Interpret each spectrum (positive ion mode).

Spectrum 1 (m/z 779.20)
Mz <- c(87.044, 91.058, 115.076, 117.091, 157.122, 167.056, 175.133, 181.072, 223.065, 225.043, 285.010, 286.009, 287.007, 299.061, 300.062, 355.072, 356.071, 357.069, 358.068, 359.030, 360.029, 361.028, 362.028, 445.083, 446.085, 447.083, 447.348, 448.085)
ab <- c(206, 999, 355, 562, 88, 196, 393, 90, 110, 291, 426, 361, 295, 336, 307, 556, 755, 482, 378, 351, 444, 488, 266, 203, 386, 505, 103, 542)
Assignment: Low-mass fragments fit 117.091 C6H13O2+, 115.076 C6H11O2+, 87.044 C4H7O2+. Formula: undetermined. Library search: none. It comes off at 11.4 min.

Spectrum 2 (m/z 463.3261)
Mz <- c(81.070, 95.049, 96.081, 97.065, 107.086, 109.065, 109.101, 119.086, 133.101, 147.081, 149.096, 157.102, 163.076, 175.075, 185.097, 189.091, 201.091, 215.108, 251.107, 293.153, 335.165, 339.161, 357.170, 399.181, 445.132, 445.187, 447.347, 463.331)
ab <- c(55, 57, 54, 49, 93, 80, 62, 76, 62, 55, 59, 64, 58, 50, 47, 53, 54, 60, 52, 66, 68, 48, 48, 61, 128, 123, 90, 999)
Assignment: Low-mass fragments fit 119.086 C9H11+, 109.065 C7H9O+, 107.086 C8H11+. Formula: undetermined. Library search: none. It comes off at 5.8 min.

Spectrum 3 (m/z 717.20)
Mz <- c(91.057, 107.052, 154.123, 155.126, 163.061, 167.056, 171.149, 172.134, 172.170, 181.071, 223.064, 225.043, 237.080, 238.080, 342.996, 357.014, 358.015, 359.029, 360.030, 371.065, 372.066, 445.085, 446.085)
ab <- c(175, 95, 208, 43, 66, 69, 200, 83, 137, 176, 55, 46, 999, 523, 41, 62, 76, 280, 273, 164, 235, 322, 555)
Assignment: Low-mass fragments fit 172.170 C10H22NO+, 171.149 C9H19N2O+, 154.123 C9H16NO+. Formula: undetermined. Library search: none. It comes off at 12.5 min.

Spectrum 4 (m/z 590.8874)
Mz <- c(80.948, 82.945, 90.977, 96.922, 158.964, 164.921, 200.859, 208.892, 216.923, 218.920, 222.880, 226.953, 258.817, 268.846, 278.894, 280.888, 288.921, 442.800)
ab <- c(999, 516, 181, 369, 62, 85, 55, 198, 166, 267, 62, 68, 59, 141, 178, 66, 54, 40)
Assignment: Reads as inorganic or metal-containing ion. Confidence 0.80. It comes off at 0.6 min.

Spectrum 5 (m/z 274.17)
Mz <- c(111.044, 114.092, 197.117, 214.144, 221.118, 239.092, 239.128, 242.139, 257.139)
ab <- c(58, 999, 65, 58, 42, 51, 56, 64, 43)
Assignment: Low-mass fragments fit 114.092 C6H12NO+. Formula: undetermined. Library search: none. It comes off at 4.8 min.

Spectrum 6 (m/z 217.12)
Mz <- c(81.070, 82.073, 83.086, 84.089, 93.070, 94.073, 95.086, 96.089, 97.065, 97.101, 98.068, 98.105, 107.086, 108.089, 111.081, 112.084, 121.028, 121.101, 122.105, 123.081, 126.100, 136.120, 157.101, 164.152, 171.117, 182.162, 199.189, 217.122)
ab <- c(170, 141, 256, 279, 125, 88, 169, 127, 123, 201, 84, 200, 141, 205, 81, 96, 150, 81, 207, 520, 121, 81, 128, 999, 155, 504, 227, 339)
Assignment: Low-mass fragments fit 123.081 C8H11O+, 97.101 C7H13+, 83.086 C6H11+. Formula: undetermined. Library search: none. It comes off at 6.7 min.

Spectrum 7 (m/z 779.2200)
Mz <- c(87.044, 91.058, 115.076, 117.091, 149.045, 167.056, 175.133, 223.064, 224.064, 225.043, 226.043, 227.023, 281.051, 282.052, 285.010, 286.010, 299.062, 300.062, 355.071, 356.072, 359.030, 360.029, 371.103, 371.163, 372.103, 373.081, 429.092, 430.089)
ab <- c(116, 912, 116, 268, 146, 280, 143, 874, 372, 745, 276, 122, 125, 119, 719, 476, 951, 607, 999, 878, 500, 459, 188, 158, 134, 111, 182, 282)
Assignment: Low-mass fragments fit 149.045 C5H9O5+, 117.091 C6H13O2+, 87.044 C4H7O2+. Formula: undetermined. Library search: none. It comes off at 11.6 min.

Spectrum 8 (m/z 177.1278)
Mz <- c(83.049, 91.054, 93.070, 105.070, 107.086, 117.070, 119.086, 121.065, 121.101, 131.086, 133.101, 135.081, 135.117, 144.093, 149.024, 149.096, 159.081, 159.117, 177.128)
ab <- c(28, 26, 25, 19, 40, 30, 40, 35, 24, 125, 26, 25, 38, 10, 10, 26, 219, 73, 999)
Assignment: Low-mass fragments fit 159.117 C12H15+, 131.086 C10H11+, 107.086 C8H11+. Formula: undetermined. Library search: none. It comes off at 7.9 min.

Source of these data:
Source given for the study: environmental samples
Mass spectrometer: Q Exactive
Extract: solid-phase extraction (PPL)
Setting: coral reef, Moorea
Material: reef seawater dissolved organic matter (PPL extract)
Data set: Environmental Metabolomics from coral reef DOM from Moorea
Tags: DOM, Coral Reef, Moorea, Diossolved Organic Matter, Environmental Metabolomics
